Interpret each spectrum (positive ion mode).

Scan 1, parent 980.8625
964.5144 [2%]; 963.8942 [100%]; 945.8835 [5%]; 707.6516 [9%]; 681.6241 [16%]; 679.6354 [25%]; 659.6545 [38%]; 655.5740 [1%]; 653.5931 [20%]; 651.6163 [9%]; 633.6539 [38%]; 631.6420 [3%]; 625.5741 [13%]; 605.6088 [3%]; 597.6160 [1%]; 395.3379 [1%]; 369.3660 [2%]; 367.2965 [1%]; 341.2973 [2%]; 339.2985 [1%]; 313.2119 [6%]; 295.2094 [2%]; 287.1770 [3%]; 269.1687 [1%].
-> Tentative composition C63H114NO6+. Retention time: 71.9 min.

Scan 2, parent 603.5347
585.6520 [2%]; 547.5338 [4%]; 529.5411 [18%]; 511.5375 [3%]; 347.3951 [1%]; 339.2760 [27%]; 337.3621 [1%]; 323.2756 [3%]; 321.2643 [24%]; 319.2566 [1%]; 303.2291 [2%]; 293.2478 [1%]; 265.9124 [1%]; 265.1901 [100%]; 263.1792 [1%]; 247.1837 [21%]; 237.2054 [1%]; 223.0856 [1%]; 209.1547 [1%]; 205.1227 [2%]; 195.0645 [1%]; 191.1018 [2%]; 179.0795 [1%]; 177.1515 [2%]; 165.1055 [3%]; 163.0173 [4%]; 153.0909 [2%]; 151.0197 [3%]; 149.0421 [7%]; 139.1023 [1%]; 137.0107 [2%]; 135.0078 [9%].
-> The ion is C39H71O4+. This scan alone may not settle the call. Some main peaks are unassigned, so the spectrum may be mixed. Retention time: 71.9 min.

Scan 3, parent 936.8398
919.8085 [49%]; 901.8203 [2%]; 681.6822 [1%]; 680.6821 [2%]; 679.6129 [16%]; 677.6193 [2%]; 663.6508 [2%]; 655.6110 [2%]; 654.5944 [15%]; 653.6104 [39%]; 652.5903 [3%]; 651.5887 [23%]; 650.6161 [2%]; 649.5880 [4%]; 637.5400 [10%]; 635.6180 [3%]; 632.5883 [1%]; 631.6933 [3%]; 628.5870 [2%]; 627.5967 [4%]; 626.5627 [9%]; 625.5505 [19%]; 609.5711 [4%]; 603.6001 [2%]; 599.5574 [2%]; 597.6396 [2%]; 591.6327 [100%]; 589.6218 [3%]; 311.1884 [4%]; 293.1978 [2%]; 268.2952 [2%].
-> Tentative composition C61H110NO5+. This scan alone may not settle the call. Estimated probability 0.78. Retention time: 72.0 min.
Assigned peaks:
  654.5944: C44H78O3+•
  653.6104: C41H81O5+

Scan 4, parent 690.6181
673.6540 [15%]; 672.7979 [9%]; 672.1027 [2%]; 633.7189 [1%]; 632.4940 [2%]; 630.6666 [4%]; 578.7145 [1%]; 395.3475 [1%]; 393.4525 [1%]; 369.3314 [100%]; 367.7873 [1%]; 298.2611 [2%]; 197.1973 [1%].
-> Tentative composition C47H80NO2+. This scan alone may not settle the call. Some main peaks are unassigned, so the spectrum may be mixed. Retention time: 72.1 min.

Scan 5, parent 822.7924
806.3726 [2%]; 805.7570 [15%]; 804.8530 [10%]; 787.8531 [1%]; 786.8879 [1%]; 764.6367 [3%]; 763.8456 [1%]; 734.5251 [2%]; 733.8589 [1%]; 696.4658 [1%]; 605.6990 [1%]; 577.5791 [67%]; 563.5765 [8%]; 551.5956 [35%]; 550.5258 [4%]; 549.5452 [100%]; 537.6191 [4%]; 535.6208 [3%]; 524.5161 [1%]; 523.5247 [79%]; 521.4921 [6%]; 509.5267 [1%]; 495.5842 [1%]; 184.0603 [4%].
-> Tentative composition C52H104NO5+. This scan alone may not settle the call. Retention time: 72.1 min.

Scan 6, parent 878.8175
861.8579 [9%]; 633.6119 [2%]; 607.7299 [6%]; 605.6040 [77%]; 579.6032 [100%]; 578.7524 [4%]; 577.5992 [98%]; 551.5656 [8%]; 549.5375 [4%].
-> Tentative composition C55H108NO6+. This scan alone may not settle the call. Retention time: 72.1 min.

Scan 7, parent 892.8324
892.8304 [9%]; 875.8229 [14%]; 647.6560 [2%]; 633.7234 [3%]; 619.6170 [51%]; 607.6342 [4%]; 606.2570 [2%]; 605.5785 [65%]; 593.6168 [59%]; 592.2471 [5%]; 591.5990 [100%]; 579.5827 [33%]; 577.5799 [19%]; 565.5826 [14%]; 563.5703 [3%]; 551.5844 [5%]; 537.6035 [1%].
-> The ion is C56H110NO6+. This scan alone may not settle the call. Retention time: 72.2 min.

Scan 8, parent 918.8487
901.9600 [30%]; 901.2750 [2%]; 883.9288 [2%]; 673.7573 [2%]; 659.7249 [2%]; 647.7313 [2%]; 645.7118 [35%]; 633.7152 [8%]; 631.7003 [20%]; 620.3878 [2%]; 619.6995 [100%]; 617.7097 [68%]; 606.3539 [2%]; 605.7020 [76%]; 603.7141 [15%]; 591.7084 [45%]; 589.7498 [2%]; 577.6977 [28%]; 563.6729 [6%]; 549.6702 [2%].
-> Tentative composition C58H112NO6+. Retention time: 72.2 min.

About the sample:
Organism or sample type: Homo sapiens
MS platform: LTQ Orbitrap Velos
Sample: time: 24 hours; treatment: MERS-CoV delta16 mutant infection; material: Calu-3 2B4 cells; method: lipidomics, positive mode
Title: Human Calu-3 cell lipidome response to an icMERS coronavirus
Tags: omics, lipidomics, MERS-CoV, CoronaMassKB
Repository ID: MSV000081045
